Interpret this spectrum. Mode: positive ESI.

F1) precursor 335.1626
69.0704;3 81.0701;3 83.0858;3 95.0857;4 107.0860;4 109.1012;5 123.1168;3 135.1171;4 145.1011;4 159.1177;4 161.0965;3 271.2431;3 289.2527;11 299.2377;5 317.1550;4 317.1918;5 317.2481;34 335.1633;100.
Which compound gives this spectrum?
Ion formula probably C20H24NaO3+. Another ion of the same compound would help confirm this. It comes off at 6.6 min.

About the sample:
Source given for the study: environmental samples
Instrument: Q Exactive
Preparation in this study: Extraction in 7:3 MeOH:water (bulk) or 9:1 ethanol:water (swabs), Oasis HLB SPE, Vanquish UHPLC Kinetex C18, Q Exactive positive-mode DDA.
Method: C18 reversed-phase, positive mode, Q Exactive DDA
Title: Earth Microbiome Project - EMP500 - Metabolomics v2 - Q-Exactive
